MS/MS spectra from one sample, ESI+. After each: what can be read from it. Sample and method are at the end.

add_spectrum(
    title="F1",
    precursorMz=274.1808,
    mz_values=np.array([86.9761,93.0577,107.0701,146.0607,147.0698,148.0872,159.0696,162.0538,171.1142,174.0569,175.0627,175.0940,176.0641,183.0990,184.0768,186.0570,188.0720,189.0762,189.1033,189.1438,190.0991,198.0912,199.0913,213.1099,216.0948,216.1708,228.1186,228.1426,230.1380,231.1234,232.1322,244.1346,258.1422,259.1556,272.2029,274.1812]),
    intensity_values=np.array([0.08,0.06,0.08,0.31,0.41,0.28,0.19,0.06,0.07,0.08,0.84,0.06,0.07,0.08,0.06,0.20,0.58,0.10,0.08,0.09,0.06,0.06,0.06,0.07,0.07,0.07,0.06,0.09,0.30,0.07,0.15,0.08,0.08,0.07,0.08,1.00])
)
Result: Likely formula C17H23NO2 ([M+H]+, ion C17H24NO2+). Retention time: 12.5 min.

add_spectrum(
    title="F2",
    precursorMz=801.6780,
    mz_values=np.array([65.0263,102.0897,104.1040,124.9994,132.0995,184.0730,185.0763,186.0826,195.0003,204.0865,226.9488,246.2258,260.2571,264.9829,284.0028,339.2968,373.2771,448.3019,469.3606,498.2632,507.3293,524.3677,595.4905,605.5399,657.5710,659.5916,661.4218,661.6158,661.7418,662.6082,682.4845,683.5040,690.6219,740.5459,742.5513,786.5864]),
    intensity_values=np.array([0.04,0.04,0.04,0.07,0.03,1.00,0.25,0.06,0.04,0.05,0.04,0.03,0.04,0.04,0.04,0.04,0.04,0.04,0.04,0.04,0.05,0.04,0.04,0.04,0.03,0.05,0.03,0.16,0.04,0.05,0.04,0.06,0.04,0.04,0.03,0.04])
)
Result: Likely the lipid SM 41:1;O2 (C46H93N2O6P, [M+H]+). (p = 0.71). Retention time: 9.2 min.
Assigned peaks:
124.9994: C2H6O4P+
184.0730: C5H15NO4P+
260.2571: C15H34NO2+

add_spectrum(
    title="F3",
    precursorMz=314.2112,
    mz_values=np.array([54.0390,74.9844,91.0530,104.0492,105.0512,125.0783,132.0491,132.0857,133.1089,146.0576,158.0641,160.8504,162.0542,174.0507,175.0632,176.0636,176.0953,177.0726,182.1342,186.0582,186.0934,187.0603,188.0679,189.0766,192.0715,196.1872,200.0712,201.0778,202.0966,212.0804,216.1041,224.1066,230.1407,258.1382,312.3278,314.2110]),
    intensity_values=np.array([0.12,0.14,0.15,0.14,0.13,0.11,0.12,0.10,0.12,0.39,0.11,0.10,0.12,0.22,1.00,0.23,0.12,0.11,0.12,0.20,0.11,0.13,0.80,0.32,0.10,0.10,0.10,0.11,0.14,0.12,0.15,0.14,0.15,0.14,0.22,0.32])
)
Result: Likely formula C20H27NO2 ([M+H]+, ion C20H28NO2+). Much of the strong signal is not assigned to this ion. Retention time: 9.5 min.

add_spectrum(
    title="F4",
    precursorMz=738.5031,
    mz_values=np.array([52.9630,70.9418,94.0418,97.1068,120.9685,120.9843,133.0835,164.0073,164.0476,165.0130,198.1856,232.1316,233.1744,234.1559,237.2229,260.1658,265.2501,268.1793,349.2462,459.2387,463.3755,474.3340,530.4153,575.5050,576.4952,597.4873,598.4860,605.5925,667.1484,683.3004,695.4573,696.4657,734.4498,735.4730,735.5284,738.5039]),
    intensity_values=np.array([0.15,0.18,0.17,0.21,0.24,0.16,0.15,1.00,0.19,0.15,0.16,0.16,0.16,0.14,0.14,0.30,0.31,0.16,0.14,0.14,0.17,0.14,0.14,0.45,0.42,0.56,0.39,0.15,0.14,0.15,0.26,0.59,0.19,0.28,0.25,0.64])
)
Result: Ion formula probably C39H74NNaO8P+. Likely class: Glycerophospholipids. (p = 0.57). Retention time: 10.4 min.
Assigned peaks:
120.9685: C2H2O4P+
164.0073: C2H8NNaO4P+
198.1856: C12H24NO+
233.1744: C12H25O4+
575.5050: C37H67O4+
598.4860: C38H64NO4+
695.4573: C37H69NaO8P+
738.5039: C39H74NNaO8P+ precursor

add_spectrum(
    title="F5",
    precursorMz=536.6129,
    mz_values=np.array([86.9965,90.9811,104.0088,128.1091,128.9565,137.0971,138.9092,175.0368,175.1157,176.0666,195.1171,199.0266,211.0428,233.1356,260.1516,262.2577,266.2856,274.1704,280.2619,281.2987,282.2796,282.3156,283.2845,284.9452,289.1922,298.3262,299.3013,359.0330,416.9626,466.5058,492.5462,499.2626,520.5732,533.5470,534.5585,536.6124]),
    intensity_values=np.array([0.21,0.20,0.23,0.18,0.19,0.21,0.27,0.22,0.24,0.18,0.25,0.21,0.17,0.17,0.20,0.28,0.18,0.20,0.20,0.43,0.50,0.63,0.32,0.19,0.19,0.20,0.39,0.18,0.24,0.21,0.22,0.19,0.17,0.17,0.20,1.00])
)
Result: Ion formula probably C37H78N+. Much of the strong signal is not assigned to this ion. Retention time: 11.4 min.

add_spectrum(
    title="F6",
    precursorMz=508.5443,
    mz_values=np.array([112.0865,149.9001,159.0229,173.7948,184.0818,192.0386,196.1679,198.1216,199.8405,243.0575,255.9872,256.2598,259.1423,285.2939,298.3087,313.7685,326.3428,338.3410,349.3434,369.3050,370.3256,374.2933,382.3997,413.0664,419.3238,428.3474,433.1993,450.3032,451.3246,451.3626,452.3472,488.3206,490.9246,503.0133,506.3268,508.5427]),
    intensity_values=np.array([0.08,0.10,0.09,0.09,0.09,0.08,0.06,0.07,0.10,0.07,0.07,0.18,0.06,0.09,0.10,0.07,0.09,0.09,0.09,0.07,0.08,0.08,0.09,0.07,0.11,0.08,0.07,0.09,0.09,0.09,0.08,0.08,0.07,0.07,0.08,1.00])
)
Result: Ion formula probably C34H70NO+. Retention time: 8.2 min.

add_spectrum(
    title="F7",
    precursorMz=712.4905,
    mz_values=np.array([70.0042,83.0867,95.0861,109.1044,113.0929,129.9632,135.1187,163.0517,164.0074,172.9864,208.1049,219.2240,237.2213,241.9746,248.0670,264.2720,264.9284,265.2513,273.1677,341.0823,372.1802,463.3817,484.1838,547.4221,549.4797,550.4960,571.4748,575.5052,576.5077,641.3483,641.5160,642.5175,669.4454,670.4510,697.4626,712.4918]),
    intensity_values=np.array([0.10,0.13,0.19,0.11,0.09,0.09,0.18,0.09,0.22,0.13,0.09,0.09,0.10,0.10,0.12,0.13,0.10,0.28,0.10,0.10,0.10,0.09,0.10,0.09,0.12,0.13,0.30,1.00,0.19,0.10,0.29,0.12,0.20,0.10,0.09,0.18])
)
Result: Likely the lipid PE 34:4 (C39H70NO8P, [M+H]+). (p = 0.71). Retention time: 11.4 min.
Assigned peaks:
83.0867: C6H11+
95.0861: C7H11+
163.0517: C6H12O3P+
237.2213: C16H29O+
248.0670: C9H15NO5P+
265.2513: C18H33O+
273.1677: C14H25O5+
372.1802: C21H26NO5+
571.4748: C37H63O4+
575.5052: C37H67O4+
669.4454: C37H66O8P+
712.4918: C39H71NO8P+ precursor

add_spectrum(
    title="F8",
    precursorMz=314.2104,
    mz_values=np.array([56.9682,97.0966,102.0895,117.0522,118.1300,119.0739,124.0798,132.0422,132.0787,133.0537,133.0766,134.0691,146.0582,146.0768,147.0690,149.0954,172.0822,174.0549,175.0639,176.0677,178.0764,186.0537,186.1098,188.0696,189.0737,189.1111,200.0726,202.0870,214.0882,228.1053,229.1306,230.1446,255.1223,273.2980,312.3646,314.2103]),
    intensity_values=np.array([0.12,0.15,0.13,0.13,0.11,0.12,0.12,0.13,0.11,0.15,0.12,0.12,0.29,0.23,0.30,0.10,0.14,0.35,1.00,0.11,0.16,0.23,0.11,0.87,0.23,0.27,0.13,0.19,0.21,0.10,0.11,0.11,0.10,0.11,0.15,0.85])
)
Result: Likely formula C20H27NO2 ([M+H]+, ion C20H28NO2+). Retention time: 10.2 min.

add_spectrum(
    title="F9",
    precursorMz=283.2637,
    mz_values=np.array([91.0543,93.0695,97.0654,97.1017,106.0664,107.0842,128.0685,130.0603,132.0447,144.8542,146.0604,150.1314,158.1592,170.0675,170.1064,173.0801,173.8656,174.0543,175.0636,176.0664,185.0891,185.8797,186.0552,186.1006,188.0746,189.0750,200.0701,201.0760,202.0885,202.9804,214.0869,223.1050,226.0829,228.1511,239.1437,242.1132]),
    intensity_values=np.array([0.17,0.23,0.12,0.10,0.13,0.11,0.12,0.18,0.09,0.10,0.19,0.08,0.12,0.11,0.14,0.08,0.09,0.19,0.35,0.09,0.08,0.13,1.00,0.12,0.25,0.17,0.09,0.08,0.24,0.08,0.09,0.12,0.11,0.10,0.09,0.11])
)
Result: By mass alone: 97.1017 C7H13+, 97.0654 C6H9O+. Retention time: 9.0 min.

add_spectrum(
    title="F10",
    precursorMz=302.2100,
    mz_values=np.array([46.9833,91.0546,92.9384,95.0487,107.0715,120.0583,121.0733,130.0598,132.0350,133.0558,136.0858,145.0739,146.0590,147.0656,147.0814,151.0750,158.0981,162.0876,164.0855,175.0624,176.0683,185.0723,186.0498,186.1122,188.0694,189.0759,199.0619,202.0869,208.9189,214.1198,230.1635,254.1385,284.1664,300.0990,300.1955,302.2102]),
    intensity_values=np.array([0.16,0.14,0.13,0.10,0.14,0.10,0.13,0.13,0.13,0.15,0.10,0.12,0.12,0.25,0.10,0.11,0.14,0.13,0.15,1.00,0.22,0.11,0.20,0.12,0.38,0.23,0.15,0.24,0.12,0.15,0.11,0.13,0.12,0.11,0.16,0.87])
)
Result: Ion formula probably C19H28NO2+. Retention time: 10.0 min.

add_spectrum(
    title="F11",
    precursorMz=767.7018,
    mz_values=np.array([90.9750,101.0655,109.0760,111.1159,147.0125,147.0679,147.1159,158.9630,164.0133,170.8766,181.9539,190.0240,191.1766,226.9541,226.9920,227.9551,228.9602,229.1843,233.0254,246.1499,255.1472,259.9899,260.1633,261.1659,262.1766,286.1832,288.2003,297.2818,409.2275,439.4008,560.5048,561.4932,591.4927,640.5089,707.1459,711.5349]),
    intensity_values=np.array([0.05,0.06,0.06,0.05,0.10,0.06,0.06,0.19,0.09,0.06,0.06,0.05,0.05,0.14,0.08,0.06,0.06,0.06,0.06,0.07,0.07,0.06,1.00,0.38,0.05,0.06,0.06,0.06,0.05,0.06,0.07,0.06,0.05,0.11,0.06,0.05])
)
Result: By mass alone: 111.1159 C8H15+, 109.0760 C6H9N2+. Retention time: 12.6 min.

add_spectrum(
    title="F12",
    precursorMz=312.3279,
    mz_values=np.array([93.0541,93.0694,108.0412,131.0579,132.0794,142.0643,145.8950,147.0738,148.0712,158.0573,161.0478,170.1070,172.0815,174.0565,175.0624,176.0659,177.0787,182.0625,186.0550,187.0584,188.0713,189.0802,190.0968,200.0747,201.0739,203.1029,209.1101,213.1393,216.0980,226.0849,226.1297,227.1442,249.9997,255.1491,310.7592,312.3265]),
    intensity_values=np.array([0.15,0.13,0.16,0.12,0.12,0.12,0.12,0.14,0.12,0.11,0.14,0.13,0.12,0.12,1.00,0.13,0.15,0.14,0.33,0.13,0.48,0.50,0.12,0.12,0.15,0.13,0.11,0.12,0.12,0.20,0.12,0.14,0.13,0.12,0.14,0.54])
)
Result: By mass alone: 93.0694 C7H9+, 93.0541 C3H9O3+. Retention time: 10.4 min.

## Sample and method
Source given for the study: Homo sapiens
Instrument: maXis
Preparation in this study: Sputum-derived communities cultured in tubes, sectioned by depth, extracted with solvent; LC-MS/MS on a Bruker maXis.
Material: sputum culture section
Treatment: untreated
Title: 3D WinCF Tubes
